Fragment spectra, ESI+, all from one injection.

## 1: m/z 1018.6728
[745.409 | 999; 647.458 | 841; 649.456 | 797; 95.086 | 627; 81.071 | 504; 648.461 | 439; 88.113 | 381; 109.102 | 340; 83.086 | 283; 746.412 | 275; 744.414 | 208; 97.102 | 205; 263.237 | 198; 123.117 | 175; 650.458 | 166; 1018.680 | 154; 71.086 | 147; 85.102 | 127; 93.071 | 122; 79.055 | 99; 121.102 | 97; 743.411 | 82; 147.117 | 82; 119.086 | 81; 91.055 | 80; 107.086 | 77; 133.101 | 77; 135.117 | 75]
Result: Small ions: 97.102 C7H13+, 95.086 C7H11+, 93.071 C7H9+, 91.055 C7H7+, 88.113 C5H14N+, 85.102 C6H13+, 83.086 C6H11+, 81.071 C6H9+, 79.055 C6H7+, 71.086 C5H11+. Retention time: 16.1 min.

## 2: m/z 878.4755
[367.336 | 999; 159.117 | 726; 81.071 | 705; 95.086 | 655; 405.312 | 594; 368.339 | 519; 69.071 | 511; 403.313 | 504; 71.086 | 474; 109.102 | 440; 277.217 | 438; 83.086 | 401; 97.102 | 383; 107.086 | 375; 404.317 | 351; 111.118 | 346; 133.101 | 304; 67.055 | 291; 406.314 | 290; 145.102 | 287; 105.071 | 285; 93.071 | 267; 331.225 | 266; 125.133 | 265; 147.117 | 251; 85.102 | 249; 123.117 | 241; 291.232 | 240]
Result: Small ions: 125.133 C9H17+, 111.118 C8H15+, 105.071 C8H9+, 97.102 C7H13+, 95.086 C7H11+, 93.071 C7H9+, 85.102 C6H13+, 83.086 C6H11+, 81.071 C6H9+, 71.086 C5H11+, 69.071 C5H9+, 67.055 C5H7+. Retention time: 16.1 min.

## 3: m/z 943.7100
[102.128 | 999; 943.717 | 877 <C59H100KO6+ (precursor)>; 88.113 | 653; 95.086 | 376 <C7H11+>; 81.071 | 371 <C6H9+>; 67.055 | 248 <C5H7+>; 109.102 | 216 <C8H13+>; 577.520 | 215; 69.071 | 189 <C5H9+>; 83.086 | 181 <C6H11+>; 71.086 | 164 <C5H11+>; 669.526 | 160 <C41H74KO4+>; 575.504 | 143 <C37H67O4+>; 85.102 | 138 <C6H13+>; 643.506 | 130; 93.071 | 126 <C7H9+>; 670.531 | 119; 97.102 | 118 <C7H13+>; 671.440 | 108; 79.055 | 104 <C6H7+>; 578.525 | 103; 121.102 | 102 <C9H13+>; 579.531 | 97 <C39H72K+>; 647.456 | 95; 261.221 | 86 <C18H29O+>; 644.514 | 82; 107.086 | 82 <C8H11+>; 91.930 | 81]
Result: Composition C59H100KO6+; not identified further. Class: Glycerolipids. This ion alone may not settle the call. Estimated probability 0.98. Retention time: 16.1 min.

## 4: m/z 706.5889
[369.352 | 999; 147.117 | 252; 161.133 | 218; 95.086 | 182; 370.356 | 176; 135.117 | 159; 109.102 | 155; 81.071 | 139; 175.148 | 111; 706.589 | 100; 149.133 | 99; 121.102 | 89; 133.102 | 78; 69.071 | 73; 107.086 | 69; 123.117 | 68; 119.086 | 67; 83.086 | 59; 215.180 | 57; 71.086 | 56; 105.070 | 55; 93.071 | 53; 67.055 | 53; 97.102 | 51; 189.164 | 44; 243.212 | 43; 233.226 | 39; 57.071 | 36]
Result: Small ions: 107.086 C8H11+, 105.070 C8H9+, 97.102 C7H13+, 95.086 C7H11+, 93.071 C7H9+, 83.086 C6H11+, 81.071 C6H9+, 71.086 C5H11+, 69.071 C5H9+, 67.055 C5H7+. Retention time: 16.1 min.

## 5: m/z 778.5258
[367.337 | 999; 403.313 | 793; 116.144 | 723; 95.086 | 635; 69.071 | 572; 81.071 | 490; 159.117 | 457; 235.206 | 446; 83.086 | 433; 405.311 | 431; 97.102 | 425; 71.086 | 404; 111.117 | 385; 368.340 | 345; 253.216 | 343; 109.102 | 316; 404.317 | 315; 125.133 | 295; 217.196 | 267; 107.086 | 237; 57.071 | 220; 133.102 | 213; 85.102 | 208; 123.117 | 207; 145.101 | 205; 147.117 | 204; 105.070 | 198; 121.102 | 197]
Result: Small ions: 125.133 C9H17+, 116.144 C7H18N+, 111.117 C8H15+, 109.102 C8H13+, 97.102 C7H13+, 95.086 C7H11+, 85.102 C6H13+, 83.086 C6H11+, 81.071 C6H9+, 71.086 C5H11+, 69.071 C5H9+, 57.071 C4H9+. Retention time: 16.1 min.

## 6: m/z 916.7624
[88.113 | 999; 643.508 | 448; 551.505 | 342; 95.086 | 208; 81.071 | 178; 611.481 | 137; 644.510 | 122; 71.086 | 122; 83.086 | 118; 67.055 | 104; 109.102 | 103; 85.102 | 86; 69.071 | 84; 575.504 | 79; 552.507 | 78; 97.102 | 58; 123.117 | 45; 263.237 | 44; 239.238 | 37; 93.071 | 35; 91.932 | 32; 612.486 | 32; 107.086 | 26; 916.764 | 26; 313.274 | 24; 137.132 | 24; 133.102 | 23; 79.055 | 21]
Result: Small ions: 109.102 C8H13+, 97.102 C7H13+, 95.086 C7H11+, 88.113 C5H14N+, 85.102 C6H13+, 83.086 C6H11+, 81.071 C6H9+, 71.086 C5H11+, 69.071 C5H9+, 67.055 C5H7+. Retention time: 16.2 min.

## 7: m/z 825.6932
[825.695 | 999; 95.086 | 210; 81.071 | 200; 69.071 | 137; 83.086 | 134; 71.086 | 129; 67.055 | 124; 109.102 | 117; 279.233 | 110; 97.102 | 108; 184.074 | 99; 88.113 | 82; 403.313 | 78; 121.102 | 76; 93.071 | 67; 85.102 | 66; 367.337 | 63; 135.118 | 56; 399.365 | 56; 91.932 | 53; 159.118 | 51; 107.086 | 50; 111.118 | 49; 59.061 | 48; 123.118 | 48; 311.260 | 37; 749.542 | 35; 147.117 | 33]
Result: Small ions: 123.118 C9H15+, 121.102 C9H13+, 111.118 C8H15+, 109.102 C8H13+, 107.086 C8H11+, 97.102 C7H13+, 95.086 C7H11+, 93.071 C7H9+, 88.113 C5H14N+, 85.102 C6H13+, 83.086 C6H11+, 81.071 C6H9+, 71.086 C5H11+, 69.071 C5H9+, 67.055 C5H7+, 59.061 C2H7N2+. Retention time: 16.2 min.

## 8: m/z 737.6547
[59.061 | 999 <C2H7N2+>; 369.352 | 377; 333.241 | 174; 370.355 | 150; 701.586 | 117; 147.117 | 114 <C11H15+>; 161.133 | 102 <C12H17+>; 95.086 | 94 <C7H11+>; 109.102 | 86 <C8H13+>; 81.071 | 74 <C6H9+>; 135.117 | 69 <C10H15+>; 702.589 | 51; 149.133 | 45 <C11H17+>; 175.148 | 42 <C13H19+>; 83.086 | 42 <C6H11+>; 69.071 | 39; 133.102 | 37; 93.071 | 36; 371.361 | 35; 121.102 | 33; 97.102 | 32; 67.055 | 32; 123.117 | 32; 105.070 | 31; 91.932 | 28; 71.086 | 27; 119.086 | 26; 189.164 | 24]
Result: Ion formula probably C48H85N2O3+. This ion alone may not settle the call. Estimated probability 0.52. Retention time: 16.2 min.

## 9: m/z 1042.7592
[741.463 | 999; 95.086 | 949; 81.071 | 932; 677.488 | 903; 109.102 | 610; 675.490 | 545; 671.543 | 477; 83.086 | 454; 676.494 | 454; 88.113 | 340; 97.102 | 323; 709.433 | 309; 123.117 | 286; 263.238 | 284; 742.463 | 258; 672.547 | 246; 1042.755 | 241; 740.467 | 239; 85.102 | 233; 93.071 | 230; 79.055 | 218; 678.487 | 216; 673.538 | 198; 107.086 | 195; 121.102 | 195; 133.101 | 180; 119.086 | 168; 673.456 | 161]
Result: Small ions: 107.086 C8H11+, 97.102 C7H13+, 95.086 C7H11+, 93.071 C7H9+, 88.113 C5H14N+, 85.102 C6H13+, 83.086 C6H11+, 81.071 C6H9+, 79.055 C6H7+. Retention time: 16.2 min.

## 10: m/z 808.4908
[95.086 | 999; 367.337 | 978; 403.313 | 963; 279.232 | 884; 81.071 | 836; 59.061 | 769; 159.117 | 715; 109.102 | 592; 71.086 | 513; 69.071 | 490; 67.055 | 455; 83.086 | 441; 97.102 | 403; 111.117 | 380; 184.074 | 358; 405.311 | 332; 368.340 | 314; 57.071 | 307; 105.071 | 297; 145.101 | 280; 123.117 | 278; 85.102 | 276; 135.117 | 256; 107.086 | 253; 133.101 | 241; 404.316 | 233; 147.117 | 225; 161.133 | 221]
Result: Small ions: 111.117 C8H15+, 105.071 C8H9+, 97.102 C7H13+, 95.086 C7H11+, 85.102 C6H13+, 83.086 C6H11+, 81.071 C6H9+, 71.086 C5H11+, 69.071 C5H9+, 67.055 C5H7+, 59.061 C2H7N2+, 57.071 C4H9+. Retention time: 16.2 min.

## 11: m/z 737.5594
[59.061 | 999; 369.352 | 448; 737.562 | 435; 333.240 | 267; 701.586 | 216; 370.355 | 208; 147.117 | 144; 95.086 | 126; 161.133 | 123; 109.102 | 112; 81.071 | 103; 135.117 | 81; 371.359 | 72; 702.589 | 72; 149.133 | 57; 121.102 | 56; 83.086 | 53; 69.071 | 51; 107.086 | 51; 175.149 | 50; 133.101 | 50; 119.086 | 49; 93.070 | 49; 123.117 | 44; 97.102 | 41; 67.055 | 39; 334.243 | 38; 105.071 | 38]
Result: Mass differences fit HCl to 701.586. Small ions: 95.086 C7H11+, 83.086 C6H11+, 81.071 C6H9+, 69.071 C5H9+, 59.061 C2H7N2+. Retention time: 16.2 min.

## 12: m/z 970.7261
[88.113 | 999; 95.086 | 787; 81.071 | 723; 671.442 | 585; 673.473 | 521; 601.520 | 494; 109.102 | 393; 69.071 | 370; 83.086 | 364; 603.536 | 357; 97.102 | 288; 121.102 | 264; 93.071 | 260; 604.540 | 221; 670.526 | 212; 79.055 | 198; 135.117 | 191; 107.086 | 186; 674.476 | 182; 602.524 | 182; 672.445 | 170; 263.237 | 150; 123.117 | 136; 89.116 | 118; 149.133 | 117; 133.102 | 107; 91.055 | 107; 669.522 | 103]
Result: Small ions: 107.086 C8H11+, 97.102 C7H13+, 95.086 C7H11+, 93.071 C7H9+, 91.055 C7H7+, 88.113 C5H14N+, 83.086 C6H11+, 81.071 C6H9+, 79.055 C6H7+, 69.071 C5H9+. Retention time: 16.2 min.

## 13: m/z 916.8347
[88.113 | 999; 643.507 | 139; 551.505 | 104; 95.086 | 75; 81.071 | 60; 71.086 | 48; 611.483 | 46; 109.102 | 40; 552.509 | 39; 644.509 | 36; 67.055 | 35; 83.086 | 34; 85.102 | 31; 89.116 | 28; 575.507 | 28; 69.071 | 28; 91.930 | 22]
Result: Small ions: 95.086 C7H11+, 88.113 C5H14N+, 81.071 C6H9+. Retention time: 16.2 min.

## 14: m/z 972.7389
[81.071 | 999 <C6H9+>; 95.086 | 983 <C7H11+>; 88.113 | 760 <C5H14N+>; 673.454 | 758; 109.102 | 533 <C8H13+>; 675.472 | 517; 601.521 | 476 <C39H69O4+>; 69.071 | 461 <C5H9+>; 93.071 | 430 <C7H9+>; 91.055 | 422 <C7H7+>; 83.086 | 399 <C6H11+>; 79.055 | 357 <C6H7+>; 627.536 | 332; 97.102 | 328 <C7H13+>; 674.464 | 325 <C41H65KNO4+>; 121.101 | 319 <C9H13+>; 105.071 | 308 <C8H9+>; 107.086 | 307 <C8H11+>; 603.533 | 259; 135.117 | 258 <C10H15+>; 119.086 | 248 <C9H11+>; 904.745 | 240 <C58H98NO6+>; 123.117 | 225 <C9H15+>; 672.445 | 223 <C41H63KNO4+>; 937.779 | 212; 602.524 | 210; 133.101 | 205 <C10H13+>; 604.538 | 191]
Result: Ion formula probably C60H103KNO6+. This ion alone may not settle the call. Estimated probability 0.89. Retention time: 16.2 min.

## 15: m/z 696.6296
[369.352 | 999 <C27H45+>; 147.117 | 236 <C11H15+>; 370.355 | 192; 161.133 | 181 <C12H17+>; 135.117 | 157 <C10H15+>; 95.086 | 153 <C7H11+>; 109.102 | 147 <C8H13+>; 81.071 | 146 <C6H9+>; 83.086 | 96 <C6H11+>; 175.148 | 91 <C13H19+>; 149.133 | 70 <C11H17+>; 133.102 | 70 <C10H13+>; 243.211 | 67 <C18H27+>; 123.117 | 62 <C9H15+>; 121.102 | 56 <C9H13+>; 59.061 | 56; 367.336 | 55 <C27H43+>; 105.071 | 54 <C8H9+>; 97.102 | 53 <C7H13+>; 215.181 | 48 <C16H23+>; 107.086 | 46 <C8H11+>; 69.071 | 46 <C5H9+>; 189.164 | 43 <C14H21+>; 71.086 | 43 <C5H11+>; 119.086 | 42 <C9H11+>; 201.164 | 41 <C15H21+>; 93.071 | 38; 233.228 | 35]
Result: Ion C46H82NO3+, likely [M+NH4]+ of C46H78O3; structure open. Estimated probability 0.73. Retention time: 16.2 min.

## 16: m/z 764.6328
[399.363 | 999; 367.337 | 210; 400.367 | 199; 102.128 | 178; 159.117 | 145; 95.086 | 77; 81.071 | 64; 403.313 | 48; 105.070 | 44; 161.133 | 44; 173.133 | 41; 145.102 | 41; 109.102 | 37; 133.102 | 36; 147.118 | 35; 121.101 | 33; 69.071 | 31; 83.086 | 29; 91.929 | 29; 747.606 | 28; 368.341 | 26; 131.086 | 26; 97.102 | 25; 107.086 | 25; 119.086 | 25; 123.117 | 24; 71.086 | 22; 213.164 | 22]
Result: Small ions: 102.128 C6H16N+, 95.086 C7H11+, 81.071 C6H9+. Retention time: 16.2 min.

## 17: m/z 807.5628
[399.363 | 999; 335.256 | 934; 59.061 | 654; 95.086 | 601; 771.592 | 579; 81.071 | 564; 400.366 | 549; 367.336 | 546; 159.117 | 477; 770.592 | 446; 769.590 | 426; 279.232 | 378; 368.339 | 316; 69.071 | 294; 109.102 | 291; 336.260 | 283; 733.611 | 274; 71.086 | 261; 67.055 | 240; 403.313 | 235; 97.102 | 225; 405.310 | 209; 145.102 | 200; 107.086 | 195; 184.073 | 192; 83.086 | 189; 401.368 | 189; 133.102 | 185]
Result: Mass differences fit HCl to 771.592. Small ions: 109.102 C8H13+, 107.086 C8H11+, 97.102 C7H13+, 95.086 C7H11+, 83.086 C6H11+, 81.071 C6H9+, 71.086 C5H11+, 69.071 C5H9+, 67.055 C5H7+, 59.061 C2H7N2+. Retention time: 16.2 min.

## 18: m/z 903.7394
[903.742 | 999 <C57H100NaO6+ (precursor)>; 81.071 | 152 <C6H9+>; 95.086 | 150 <C7H11+>; 67.055 | 130 <C5H7+>; 601.516 | 69 <C37H70NaO4+>; 623.504 | 65; 69.071 | 62 <C5H9+>; 107.086 | 53 <C8H11+>; 109.102 | 53 <C8H13+>; 621.488 | 51; 79.055 | 49 <C6H7+>; 121.102 | 46 <C9H13+>; 83.086 | 44 <C6H11+>; 93.071 | 42 <C7H9+>; 74.097 | 35; 602.524 | 33; 599.507 | 33; 91.934 | 32; 123.118 | 31 <C9H15+>; 91.928 | 29; 97.102 | 27 <C7H13+>; 604.529 | 26; 135.118 | 25 <C10H15+>; 265.252 | 16; 263.238 | 14; 622.493 | 14; 624.509 | 13; 96.090 | 12]
Result: Ion C57H100NaO6+, likely [M+Na]+ of C57H100O6; structure open. Estimated probability 0.70. Retention time: 16.3 min.

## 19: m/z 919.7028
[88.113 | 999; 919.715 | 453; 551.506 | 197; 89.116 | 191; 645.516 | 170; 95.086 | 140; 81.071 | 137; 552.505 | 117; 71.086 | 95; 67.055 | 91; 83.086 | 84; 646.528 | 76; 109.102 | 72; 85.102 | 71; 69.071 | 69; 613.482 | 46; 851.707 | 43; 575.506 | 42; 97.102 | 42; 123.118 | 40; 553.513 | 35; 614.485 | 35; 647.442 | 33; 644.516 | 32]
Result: Small ions: 109.102 C8H13+, 95.086 C7H11+, 88.113 C5H14N+, 85.102 C6H13+, 83.086 C6H11+, 81.071 C6H9+, 71.086 C5H11+, 69.071 C5H9+, 67.055 C5H7+. Retention time: 16.3 min.

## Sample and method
Source: Homo sapiens
MS platform: Q-Exactive
Preparation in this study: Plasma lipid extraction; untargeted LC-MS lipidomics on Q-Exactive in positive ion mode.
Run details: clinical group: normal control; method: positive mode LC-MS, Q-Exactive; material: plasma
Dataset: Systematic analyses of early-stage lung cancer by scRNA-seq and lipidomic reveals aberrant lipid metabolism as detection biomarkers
